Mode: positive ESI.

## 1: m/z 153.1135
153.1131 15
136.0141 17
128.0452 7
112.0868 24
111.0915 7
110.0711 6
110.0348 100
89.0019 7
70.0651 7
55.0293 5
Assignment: Ion formula probably C7H13N4+. It comes off at 1.0 min.

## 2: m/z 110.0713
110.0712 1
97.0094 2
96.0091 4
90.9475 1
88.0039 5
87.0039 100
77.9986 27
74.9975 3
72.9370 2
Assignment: The ion is C5H8N3+. This scan alone may not settle the call. Much of the strong signal is not assigned to this ion. It comes off at 1.0 min.

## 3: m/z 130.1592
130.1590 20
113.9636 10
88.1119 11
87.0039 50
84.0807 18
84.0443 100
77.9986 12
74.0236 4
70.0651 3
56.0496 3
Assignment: Ion formula probably C8H20N+. This scan alone may not settle the call. Much of the strong signal is not assigned to this ion. It comes off at 1.0 min.

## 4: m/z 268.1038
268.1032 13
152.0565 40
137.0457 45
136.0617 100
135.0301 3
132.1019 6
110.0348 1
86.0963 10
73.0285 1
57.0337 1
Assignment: Likely Adenosine, Nc1ncnc2c1ncn2C1OC(CO)C(O)C1O (C10H13N5O4, [M+H]+). It comes off at 1.1 min.
Peak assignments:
- 268.1032: C10H14N5O4+ precursor
- 152.0565: C5H6N5O+
- 137.0457: C5H5N4O+
- 136.0617: C5H6N5+ protonated adenine
Possible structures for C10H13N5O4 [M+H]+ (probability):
- Adenosine, Nc1ncnc2c1ncn2C1OC(CO)C(O)C1O 79%
- not listed 21%

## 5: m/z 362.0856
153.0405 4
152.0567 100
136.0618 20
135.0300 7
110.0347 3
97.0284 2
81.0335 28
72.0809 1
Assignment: Ion C11H17N5O7P+, likely [M+H]+ of C11H16N5O7P; structure open. It comes off at 1.1 min.
Peak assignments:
- 153.0405: C5H5N4O2+
- 152.0567: C5H6N5O+
- 136.0618: C5H6N5+
- 135.0300: C5H3N4O+
- 81.0335: C5H5O+
Possible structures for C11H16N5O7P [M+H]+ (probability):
- COP(=O)(O)OCC1OC(n2cnc3c(=O)[nH]c(N)nc32)CC1O 17%
- COC1CC(n2cnc3c(=O)[nH]c(N)nc32)OC1COP(=O)(O)O 6%
- not listed 77%

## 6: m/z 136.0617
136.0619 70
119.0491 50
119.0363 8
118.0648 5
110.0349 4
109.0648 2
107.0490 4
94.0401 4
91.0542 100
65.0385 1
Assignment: The ion is C5H6N5+. Much of the strong signal is not assigned to this ion. It comes off at 1.1 min.

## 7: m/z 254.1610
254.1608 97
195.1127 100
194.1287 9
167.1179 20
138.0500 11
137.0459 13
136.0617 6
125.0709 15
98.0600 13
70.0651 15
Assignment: [M+H]+ of C11H19N5O2; a weak lead is Verpacamide A, NC(N)=NCCCC1NC(=O)C2CCCN2C1=O or something close to it. Class: Carboxylic acids and derivatives. It comes off at 1.1 min.
Peak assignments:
- 254.1608: C11H20N5O2+ precursor
- 195.1127: C10H15N2O2+ (CH5N3 lost)
- 194.1287: C10H16N3O+ (CH4N2O lost)
- 167.1179: C9H15N2O+ (C2H5N3O lost)
- 137.0459: C5H5N4O+
- 136.0617: C5H6N5+
- 125.0709: C6H9N2O+
- 98.0600: C5H8NO+
- 70.0651: C4H8N+
Possible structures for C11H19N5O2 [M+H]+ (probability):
- Verpacamide A, NC(N)=NCCCC1NC(=O)C2CCCN2C1=O 58%
- not listed 42%

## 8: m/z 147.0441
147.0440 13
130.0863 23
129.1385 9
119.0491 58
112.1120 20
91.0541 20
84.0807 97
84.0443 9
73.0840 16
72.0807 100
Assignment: Losses from the precursor: CO to 119.0491. Fragments with one fitting formula: 91.0541 C7H7+, 84.0807 C5H10N+, 84.0443 C4H6NO+, 72.0807 C4H10N+. Often a marker: 91.0541 (benzyl or tropylium), 84.0807 (lysine or pipecolate immonium); isomers are possible. It comes off at 1.1 min.

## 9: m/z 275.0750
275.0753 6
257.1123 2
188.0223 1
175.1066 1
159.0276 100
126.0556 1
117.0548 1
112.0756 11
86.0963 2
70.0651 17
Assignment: Tentatively Deoxyinosine, O=c1[nH]cnc2c1ncn2C1CC(O)C(CO)O1 (C10H12N4O4, [M+Na]+). It comes off at 1.1 min.
Peak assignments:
- 275.0753: C10H12N4NaO4+ precursor
- 159.0276: C5H4N4NaO+
- 112.0756: C6H10NO+
- 70.0651: C4H8N+
Possible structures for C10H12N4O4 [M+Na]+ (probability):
- Deoxyinosine, O=c1[nH]cnc2c1ncn2C1CC(O)C(CO)O1 59%
- not listed 41%

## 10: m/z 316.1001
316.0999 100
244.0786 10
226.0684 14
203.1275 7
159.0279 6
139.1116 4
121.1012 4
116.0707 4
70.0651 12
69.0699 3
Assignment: Tentatively N-Acetylmuramic Acid, CC(=O)NC1C(O)OC(CO)C(O)C1OC(C)C(=O)O (C11H19NO8, [M+Na]+). It comes off at 1.1 min.
Peak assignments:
- 316.0999: C11H19NNaO8+ precursor
- 244.0786: C8H15NNaO6+ (C3H4O2 lost)
- 226.0684: C8H13NNaO5+ (C3H6O3 lost)
- 203.1275: C10H19O4+
- 159.0279: C6H7O5+
- 139.1116: C9H15O+
- 121.1012: C9H13+
- 116.0707: C5H10NO2+
- 70.0651: C4H8N+
- 69.0699: C5H9+
Possible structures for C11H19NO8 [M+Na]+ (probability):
- N-Acetylmuramic Acid, CC(=O)NC1C(O)OC(CO)C(O)C1OC(C)C(=O)O 81%
- not listed 19%

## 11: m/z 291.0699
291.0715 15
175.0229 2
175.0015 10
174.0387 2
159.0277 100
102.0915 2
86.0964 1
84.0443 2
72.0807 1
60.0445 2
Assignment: Likely Inosine, O=c1nc[nH]c2c1ncn2C1OC(CO)C(O)C1O (C10H12N4O5, [M+Na]+). Class: Purine nucleosides. It comes off at 1.2 min.
Peak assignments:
- 291.0715: C10H12N4NaO5+ precursor
- 159.0277: C5H4N4NaO+
Possible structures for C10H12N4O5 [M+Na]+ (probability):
- Inosine, O=c1nc[nH]c2c1ncn2C1OC(CO)C(O)C1O 81%
- not listed 19%

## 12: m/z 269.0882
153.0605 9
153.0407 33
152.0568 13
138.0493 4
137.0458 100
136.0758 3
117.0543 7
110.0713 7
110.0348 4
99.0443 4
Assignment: Tentatively Inosine, O=c1nc[nH]c2c1ncn2C1OC(CO)C(O)C1O (C10H12N4O5, [M+H]+). Class: Purine nucleosides. It comes off at 1.2 min.
Peak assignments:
- 153.0407: C5H5N4O2+
- 137.0458: C5H5N4O+
- 117.0543: C5H9O3+
- 110.0713: C5H8N3+
- 110.0348: C4H4N3O+
Possible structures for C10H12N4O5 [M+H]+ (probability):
- Inosine, O=c1nc[nH]c2c1ncn2C1OC(CO)C(O)C1O 67%
- Allopurinol riboside, OCC1OC(n2ncc3c(O)ncnc32)C(O)C1O 4%
- not listed 29%

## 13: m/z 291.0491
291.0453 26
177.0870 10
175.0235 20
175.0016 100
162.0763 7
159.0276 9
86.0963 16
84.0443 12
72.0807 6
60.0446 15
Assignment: Tentatively Deoxyinosine, O=c1[nH]cnc2c1ncn2C1CC(O)C(CO)O1 (C10H12N4O4, [M+K]+). Another ion of the same compound would help confirm this. It comes off at 1.2 min.
Peak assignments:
- 291.0453: C10H12KN4O4+ precursor
- 84.0443: C4H6NO+
- 72.0807: C4H10N+
- 60.0446: C2H6NO+

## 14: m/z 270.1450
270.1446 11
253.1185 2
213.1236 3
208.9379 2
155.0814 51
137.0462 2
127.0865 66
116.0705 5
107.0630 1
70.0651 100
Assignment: Likely Gly-Pro-Pro, NCC(=O)N1CCCC1C(=O)N1CCCC1C(=O)O or a close isomer (C12H19N3O4, [M+H]+). Class: Polypeptides. It comes off at 1.3 min.
Peak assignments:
- 270.1446: C12H20N3O4+ precursor
- 155.0814: C7H11N2O2+
- 127.0865: C6H11N2O+
- 116.0705: C5H10NO2+
- 70.0651: C4H8N+
Possible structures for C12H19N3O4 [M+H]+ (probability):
- Gly-Pro-Pro, NCC(=O)N1CCCC1C(=O)N1CCCC1C(=O)O 81%
- not listed 19%

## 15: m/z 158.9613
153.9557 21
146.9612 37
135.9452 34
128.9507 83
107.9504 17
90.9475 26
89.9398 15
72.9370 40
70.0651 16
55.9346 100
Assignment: Reads as inorganic or metal-containing ion. It comes off at 1.3 min.

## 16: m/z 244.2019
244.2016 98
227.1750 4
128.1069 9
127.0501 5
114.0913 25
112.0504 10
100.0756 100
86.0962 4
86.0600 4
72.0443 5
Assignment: Ion C12H26N3O2+, likely [M+H]+ of C12H25N3O2; structure open. This scan alone may not settle the call. It comes off at 1.3 min.
Peak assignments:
- 244.2016: C12H26N3O2+ precursor
- 128.1069: C7H14NO+
- 127.0501: C5H7N2O2+
- 114.0913: C6H12NO+
- 112.0504: C4H6N3O+
- 100.0756: C5H10NO+
- 72.0443: C3H6NO+
Possible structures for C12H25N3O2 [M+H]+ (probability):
- CCC(=O)NCCCCNCCCNC(C)=O (in silico) 10%
- CCC(=O)NCCCNCCCCNC(C)=O (in silico) 4%
- not listed 86%

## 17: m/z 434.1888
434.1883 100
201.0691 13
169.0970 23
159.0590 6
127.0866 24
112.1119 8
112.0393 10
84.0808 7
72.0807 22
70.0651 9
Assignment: Ion formula probably C17H32N5O4S2+. It comes off at 1.4 min.
Peak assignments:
- 434.1883: C17H32N5O4S2+ precursor
- 169.0970: C8H13N2O2+
- 159.0590: C6H11N2OS+
- 127.0866: C6H11N2O+
- 112.1119: C7H14N+
- 112.0393: C5H6NO2+
- 84.0808: C5H10N+
- 72.0807: C4H10N+
- 70.0651: C4H8N+

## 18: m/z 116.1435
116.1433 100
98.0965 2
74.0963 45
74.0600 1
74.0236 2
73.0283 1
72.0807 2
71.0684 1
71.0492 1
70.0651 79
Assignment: Ion C7H18N+, likely [M+H]+ of C7H17N; structure open. It comes off at 1.4 min.

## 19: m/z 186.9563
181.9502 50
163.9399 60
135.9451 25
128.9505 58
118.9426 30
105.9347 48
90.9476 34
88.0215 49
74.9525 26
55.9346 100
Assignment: Reads as inorganic or metal-containing ion. It comes off at 1.4 min.

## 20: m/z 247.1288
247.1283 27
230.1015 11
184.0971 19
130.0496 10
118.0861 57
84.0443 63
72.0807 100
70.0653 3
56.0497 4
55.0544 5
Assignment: Likely gamma-glutamylvaline, CC(C)C(NC(=O)CCC(N)C(=O)O)C(=O)O (C10H18N2O5, [M+H]+). It comes off at 1.4 min.
Peak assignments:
- 247.1283: C10H19N2O5+ precursor
- 230.1015: C10H16NO5+ (NH3 lost)
- 184.0971: C9H14NO3+ (CH5NO2 lost)
- 130.0496: C5H8NO3+ from *C(=O)CCC(N)C(=O)O
- 118.0861: C5H12NO2+ from *NC(C(=O)O)C(C)C
- 84.0443: C4H6NO+
- 72.0807: C4H10N+ valine immonium
- 55.0544: C4H7+
Possible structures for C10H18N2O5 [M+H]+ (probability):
- gamma-glutamylvaline, CC(C)C(NC(=O)CCC(N)C(=O)O)C(=O)O 71%
- 2-amino-5-[[(1S)-1-carboxybutyl]amino]-5-oxopentanoic acid, CCCC(NC(=O)CCC(N)C(=O)O)C(=O)O 4%
- not listed 25%

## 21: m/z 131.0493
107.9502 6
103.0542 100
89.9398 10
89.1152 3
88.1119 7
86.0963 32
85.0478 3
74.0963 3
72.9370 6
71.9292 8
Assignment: Losses from the precursor: CO to 103.0542. Fragments with one fitting formula: 103.0542 C8H7+. It comes off at 1.5 min.

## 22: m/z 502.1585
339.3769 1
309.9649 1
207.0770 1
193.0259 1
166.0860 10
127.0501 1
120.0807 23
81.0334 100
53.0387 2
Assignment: Fragments with one fitting formula: 120.0807 C8H10N+. Often a marker: 120.0807 (phenylalanine immonium); isomers are possible. Formula candidates: C20H29N3O10P+ (score 0.13, explains 92%). It comes off at 1.5 min.

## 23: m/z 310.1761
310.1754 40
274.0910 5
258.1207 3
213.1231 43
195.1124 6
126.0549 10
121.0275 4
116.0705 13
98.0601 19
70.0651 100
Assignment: Likely Pro-Pro-Pro, O=C(O)C1CCCN1C(=O)C1CCCN1C(=O)C1CCCN1 or a close isomer (C15H23N3O4, [M+H]+). It comes off at 1.5 min.
Peak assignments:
- 310.1754: C15H24N3O4+ precursor
- 213.1231: C10H17N2O3+ (C5H7NO lost)
- 195.1124: C10H15N2O2+
- 126.0549: C6H8NO2+
- 116.0705: C5H10NO2+
- 98.0601: C5H8NO+
- 70.0651: C4H8N+
Possible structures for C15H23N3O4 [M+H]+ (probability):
- Pro-Pro-Pro, O=C(O)C1CCCN1C(=O)C1CCCN1C(=O)C1CCCN1 79%
- not listed 21%

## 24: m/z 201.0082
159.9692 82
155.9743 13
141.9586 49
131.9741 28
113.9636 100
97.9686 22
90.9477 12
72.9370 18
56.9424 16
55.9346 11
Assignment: Reads as inorganic or metal-containing ion. It comes off at 1.6 min.

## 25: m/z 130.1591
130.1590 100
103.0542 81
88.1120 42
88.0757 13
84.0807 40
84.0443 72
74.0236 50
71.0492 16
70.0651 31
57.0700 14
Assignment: Ion formula probably C8H20N+. Much of the strong signal is not assigned to this ion. It comes off at 1.6 min.

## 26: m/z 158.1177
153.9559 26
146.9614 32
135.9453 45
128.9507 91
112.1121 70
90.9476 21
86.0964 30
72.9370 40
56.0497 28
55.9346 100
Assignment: The ion is C8H16NO2+. This scan alone may not settle the call. Much of the strong signal is not assigned to this ion. It comes off at 1.6 min.

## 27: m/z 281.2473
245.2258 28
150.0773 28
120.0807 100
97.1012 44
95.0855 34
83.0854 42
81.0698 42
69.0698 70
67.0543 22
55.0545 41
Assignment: Losses from the precursor: 2 H2O to 245.2258. Fragments with one fitting formula: 97.1012 C7H13+, 95.0855 C7H11+, 83.0854 C6H11+, 81.0698 C6H9+, 69.0698 C5H9+, 67.0543 C5H7+, 55.0545 C4H7+. It comes off at 1.7 min.

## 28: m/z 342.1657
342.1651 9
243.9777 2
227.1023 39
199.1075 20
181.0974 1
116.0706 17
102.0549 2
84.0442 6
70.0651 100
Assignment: Likely Pro-Glu-Pro, O=C(O)CCC(NC(=O)C1CCCN1)C(=O)N1CCCC1C(=O)O or a close isomer (C15H23N3O6, [M+H]+). It comes off at 1.7 min.
Peak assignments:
- 342.1651: C15H24N3O6+ precursor
- 227.1023: C10H15N2O4+
- 199.1075: C9H15N2O3+
- 116.0706: C5H10NO2+
- 84.0442: C4H6NO+
- 70.0651: C4H8N+
Possible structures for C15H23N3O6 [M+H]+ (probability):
- Pro-Glu-Pro, O=C(O)CCC(NC(=O)C1CCCN1)C(=O)N1CCCC1C(=O)O 72%
- not listed 28%

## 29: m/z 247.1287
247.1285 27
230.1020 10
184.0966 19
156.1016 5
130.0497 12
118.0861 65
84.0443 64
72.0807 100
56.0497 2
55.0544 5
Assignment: Likely gamma-glutamylvaline, CC(C)C(NC(=O)CCC(N)C(=O)O)C(=O)O (C10H18N2O5, [M+H]+). Class: Carboxylic acids and derivatives. It comes off at 1.8 min.
Peak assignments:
- 247.1285: C10H19N2O5+ precursor
- 230.1020: C10H16NO5+ (NH3 lost)
- 184.0966: C9H14NO3+ (CH5NO2 lost)
- 156.1016: C8H14NO2+ (C2H5NO3 lost)
- 130.0497: C5H8NO3+ from *C(=O)CCC(N)C(=O)O
- 118.0861: C5H12NO2+ from *NC(C(=O)O)C(C)C
- 84.0443: C4H6NO+
- 72.0807: C4H10N+ valine immonium
- 55.0544: C4H7+
Possible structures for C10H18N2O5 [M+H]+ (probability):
- gamma-glutamylvaline, CC(C)C(NC(=O)CCC(N)C(=O)O)C(=O)O 71%
- 2-amino-5-[[(1S)-1-carboxybutyl]amino]-5-oxopentanoic acid, CCCC(NC(=O)CCC(N)C(=O)O)C(=O)O 4%
- not listed 25%

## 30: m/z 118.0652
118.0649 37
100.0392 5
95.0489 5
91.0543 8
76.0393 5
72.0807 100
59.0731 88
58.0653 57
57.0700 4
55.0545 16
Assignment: The ion is C8H8N+. It comes off at 2.0 min.

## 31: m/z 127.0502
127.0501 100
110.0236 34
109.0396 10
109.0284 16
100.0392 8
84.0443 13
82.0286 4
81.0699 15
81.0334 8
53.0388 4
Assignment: Likely Thymine, Cc1cnc(O)nc1O (C5H6N2O2, [M+H]+). It comes off at 2.0 min.
Peak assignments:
- 127.0501: C5H7N2O2+ precursor
- 110.0236: C5H4NO2+ (NH3 lost)
- 109.0396: C5H5N2O+ (H2O lost)
- 100.0392: C4H6NO2+ (HCN lost)
- 84.0443: C4H6NO+ (HNCO lost)
- 82.0286: C4H4NO+ (CH3NO lost)
- 53.0388: C4H5+ (CH2N2O2 lost)
Possible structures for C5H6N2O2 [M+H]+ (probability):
- Thymine, Cc1cnc(O)nc1O 87%
- not listed 13%

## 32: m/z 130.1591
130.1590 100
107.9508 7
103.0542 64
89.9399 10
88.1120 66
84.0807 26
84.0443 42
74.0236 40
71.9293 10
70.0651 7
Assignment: Ion formula probably C8H20N+. Much of the strong signal is not assigned to this ion. It comes off at 2.0 min.

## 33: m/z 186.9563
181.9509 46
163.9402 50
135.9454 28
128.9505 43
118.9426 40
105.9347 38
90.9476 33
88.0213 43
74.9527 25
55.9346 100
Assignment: Reads as inorganic or metal-containing ion. It comes off at 2.1 min.

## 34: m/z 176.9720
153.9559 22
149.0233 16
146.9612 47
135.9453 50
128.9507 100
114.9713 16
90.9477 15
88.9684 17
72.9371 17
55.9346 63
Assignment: Reads as inorganic or metal-containing ion. It comes off at 2.1 min.

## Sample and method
Sample origin: Mus musculus
MS platform: Q Exactive
Study: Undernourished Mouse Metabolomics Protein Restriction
